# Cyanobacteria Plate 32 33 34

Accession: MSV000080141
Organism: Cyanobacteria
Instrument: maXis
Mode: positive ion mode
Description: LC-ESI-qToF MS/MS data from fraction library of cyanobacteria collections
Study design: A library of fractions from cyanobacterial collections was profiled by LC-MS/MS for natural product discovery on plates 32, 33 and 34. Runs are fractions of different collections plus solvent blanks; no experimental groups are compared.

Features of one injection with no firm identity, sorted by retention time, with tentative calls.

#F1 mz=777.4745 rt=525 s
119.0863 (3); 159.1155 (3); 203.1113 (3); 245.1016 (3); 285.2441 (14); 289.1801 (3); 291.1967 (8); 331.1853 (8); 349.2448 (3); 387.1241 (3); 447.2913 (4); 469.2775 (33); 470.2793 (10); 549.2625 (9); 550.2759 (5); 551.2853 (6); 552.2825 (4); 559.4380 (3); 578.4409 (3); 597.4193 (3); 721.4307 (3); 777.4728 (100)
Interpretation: Fragments with one fitting formula: 119.0863 C9H11+. No confident formula. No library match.

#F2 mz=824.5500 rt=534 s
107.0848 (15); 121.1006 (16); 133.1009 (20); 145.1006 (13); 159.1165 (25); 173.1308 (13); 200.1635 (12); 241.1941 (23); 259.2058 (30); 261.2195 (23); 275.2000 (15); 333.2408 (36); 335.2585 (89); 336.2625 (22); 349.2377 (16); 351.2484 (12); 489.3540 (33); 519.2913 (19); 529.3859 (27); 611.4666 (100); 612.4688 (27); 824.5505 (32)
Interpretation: Fragments with one fitting formula: 159.1165 C12H15+, 145.1006 C11H13+, 133.1009 C10H13+, 121.1006 C9H13+, 107.0848 C8H11+. No confident formula. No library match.

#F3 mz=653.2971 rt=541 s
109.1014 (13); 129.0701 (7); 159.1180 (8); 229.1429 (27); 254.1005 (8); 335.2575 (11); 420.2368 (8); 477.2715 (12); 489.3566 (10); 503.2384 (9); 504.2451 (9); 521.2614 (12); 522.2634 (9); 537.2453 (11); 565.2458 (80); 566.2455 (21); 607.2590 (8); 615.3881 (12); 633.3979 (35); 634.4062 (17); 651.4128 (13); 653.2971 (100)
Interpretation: Tentative composition C37H41N4O7+. This scan alone may not settle the call.
Fragment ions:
109.1014 = C8H13+
129.0701 = C10H9+
229.1429 = C12H21O4+
420.2368 = C23H34NO6+
504.2451 = C36H30N3+ loss of CH11NO7
521.2614 = C30H37N2O6+ loss of C7H4N2O
522.2634 = C34H36NO4+ loss of C3H5N3O3
537.2453 = C29H35N3O7+•
565.2458 = C33H33N4O5+ loss of C4H8O2
653.2971 = precursor

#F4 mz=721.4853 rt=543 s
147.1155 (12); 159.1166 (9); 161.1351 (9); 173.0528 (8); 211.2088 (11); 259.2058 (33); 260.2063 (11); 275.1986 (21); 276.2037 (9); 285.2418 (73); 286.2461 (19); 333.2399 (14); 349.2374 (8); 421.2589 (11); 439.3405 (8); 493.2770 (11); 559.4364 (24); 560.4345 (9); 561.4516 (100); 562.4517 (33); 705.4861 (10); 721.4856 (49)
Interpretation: Fragments with one fitting formula: 159.1166 C12H15+. No confident formula. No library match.

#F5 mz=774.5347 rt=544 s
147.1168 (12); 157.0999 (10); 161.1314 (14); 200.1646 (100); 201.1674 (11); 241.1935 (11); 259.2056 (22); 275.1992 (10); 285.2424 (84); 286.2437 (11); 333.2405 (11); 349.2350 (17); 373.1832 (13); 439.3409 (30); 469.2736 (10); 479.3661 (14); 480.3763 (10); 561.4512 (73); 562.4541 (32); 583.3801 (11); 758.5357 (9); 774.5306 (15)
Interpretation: Fragments with one fitting formula: 147.1168 C11H15+. No confident formula. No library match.

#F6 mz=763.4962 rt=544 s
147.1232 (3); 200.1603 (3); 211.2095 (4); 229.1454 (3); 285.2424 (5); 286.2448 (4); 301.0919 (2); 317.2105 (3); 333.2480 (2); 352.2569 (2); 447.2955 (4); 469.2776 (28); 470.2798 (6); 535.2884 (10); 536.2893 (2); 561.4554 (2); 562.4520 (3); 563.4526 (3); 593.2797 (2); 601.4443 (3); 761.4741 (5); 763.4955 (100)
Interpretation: Losses from the precursor: C6H10O5 to 601.4443. Fragments with one fitting formula: 147.1232 C5H15N4O+. No confident formula. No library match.

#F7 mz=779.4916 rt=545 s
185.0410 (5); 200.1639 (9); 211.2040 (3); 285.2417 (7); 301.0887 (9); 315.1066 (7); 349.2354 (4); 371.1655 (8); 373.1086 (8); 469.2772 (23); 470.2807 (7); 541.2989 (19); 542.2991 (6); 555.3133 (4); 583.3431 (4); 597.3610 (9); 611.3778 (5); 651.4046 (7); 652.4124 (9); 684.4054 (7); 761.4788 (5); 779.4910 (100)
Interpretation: Losses from the precursor: H2O to 761.4788. No confident formula. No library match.

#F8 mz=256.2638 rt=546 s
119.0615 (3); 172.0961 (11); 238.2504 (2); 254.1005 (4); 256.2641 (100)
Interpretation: Tentative composition C16H34NO+.

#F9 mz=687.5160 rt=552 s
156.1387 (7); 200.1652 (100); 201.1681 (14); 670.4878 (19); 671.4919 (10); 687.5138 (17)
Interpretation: Losses from the precursor: NH3 to 670.4878. Fragments with one fitting formula: 156.1387 C9H18NO+. No confident formula. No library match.

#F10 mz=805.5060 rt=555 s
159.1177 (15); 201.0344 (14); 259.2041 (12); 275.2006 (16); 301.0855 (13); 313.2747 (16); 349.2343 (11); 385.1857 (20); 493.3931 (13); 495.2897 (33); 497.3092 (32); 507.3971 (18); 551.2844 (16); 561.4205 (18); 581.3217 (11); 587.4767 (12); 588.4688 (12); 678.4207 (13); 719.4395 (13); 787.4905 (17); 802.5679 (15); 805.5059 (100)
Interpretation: Losses from the precursor: H2O to 787.4905. Fragments with one fitting formula: 159.1177 C12H15+. No confident formula. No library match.

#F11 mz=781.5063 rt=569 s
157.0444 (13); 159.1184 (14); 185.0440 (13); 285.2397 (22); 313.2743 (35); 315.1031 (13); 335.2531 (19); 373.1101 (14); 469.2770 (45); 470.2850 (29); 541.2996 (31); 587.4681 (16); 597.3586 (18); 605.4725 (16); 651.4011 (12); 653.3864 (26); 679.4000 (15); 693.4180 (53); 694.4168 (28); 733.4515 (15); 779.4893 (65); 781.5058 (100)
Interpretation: Losses from the precursor: C6H8O6 to 605.4725. No confident formula. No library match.

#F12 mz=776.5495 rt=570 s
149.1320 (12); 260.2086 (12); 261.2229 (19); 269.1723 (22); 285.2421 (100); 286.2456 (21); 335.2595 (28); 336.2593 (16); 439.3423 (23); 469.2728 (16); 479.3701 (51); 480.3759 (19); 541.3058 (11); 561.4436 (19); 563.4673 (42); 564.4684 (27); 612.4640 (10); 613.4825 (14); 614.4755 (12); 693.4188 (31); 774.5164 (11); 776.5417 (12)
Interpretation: Fragments with one fitting formula: 149.1320 C11H17+. No confident formula. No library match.

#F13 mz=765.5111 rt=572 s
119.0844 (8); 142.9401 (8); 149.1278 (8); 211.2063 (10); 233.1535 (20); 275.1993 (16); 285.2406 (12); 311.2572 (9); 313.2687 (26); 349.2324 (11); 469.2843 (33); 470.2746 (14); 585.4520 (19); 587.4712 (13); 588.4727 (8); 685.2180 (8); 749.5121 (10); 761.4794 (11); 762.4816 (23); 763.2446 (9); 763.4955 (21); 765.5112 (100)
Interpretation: Tentative composition C43H73O11+. This scan alone may not settle the call.

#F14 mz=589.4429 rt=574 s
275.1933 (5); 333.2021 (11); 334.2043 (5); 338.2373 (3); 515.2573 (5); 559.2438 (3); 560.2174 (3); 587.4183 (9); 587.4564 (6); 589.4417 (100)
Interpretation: Tentative composition C34H62NaO6+. This scan alone may not settle the call.

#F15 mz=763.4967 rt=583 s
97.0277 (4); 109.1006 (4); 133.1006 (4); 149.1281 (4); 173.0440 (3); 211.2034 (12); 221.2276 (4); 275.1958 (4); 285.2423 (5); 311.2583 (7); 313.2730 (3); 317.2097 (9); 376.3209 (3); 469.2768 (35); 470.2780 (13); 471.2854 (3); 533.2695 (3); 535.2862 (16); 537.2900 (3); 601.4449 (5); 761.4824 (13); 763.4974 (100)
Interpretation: Losses from the precursor: C6H10O5 to 601.4449. Fragments with one fitting formula: 149.1281 C6H17N2O2+, 133.1006 C10H13+, 109.1006 C8H13+. No confident formula. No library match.

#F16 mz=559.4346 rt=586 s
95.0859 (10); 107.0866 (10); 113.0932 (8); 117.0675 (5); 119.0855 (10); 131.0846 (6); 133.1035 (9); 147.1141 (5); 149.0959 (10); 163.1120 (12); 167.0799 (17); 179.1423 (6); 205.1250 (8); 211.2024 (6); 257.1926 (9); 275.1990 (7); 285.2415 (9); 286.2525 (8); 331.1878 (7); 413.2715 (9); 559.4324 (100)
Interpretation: Tentative composition C35H59O5+. This scan alone may not settle the call.

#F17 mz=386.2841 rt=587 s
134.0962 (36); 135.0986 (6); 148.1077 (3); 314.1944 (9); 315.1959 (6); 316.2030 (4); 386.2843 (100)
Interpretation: Fragments with one fitting formula: 148.1077 C5H14N3O2+, 134.0962 C9H12N+. No confident formula. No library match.

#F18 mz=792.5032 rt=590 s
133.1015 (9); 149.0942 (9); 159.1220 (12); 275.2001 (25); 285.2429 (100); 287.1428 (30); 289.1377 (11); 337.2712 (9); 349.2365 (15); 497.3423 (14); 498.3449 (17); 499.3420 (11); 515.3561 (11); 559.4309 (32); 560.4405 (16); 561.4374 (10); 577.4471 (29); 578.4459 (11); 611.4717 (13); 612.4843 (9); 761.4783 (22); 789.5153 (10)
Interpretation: Tentative composition C40H75NO12P+.
Fragment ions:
133.1015 = C10H13+
275.2001 = C18H27O2+
285.2429 = C17H33O3+
287.1428 = C21H19O+
337.2712 = C21H37O3+
349.2365 = C21H33O4+
498.3449 = C27H48NO7+
515.3561 = C28H51O8+
560.4405 = C31H63NO5P+
577.4471 = C35H61O6+
612.4843 = C35H66NO7+ loss of C5H9O5P
761.4783 = C39H72NO11P+•

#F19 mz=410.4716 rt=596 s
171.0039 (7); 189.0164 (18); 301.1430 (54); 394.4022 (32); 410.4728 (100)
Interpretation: Tentative composition C28H60N+. Much of the strong signal is not assigned to this ion.

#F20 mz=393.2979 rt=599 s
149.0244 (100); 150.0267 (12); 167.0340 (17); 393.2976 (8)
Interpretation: Composition C22H42NaO4+; not identified further. This ion alone may not settle the call.

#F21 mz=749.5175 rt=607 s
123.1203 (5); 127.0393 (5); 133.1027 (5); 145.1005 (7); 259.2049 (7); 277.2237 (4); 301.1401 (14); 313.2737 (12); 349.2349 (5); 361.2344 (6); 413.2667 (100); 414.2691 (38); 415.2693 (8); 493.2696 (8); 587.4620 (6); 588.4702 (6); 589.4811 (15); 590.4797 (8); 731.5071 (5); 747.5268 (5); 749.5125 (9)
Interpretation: Tentative formulas, best first: C38H73N2O12+ (score 0.59, explains 85%). Top candidate: [M+H]+ of C38H72N2O12. Under C38H73N2O12+: assigned ions: 731.5071 C38H71N2O11+, 590.4797 C36H64NO5+, 587.4620 C32H63N2O7+, 413.2667 C21H37N2O6+, 361.2344 C17H33N2O6+, 313.2737 C19H37O3+, 301.1401 C13H21N2O6+, 259.2049 C18H27O+, 145.1005 C11H13+, 127.0393 C6H7O3+. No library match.

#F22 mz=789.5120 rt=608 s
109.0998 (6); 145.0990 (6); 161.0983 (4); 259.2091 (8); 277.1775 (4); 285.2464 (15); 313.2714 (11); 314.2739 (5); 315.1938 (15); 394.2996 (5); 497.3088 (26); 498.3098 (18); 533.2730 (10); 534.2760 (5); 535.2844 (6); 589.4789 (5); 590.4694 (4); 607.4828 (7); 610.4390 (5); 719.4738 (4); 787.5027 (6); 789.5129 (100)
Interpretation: No confident formula. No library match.
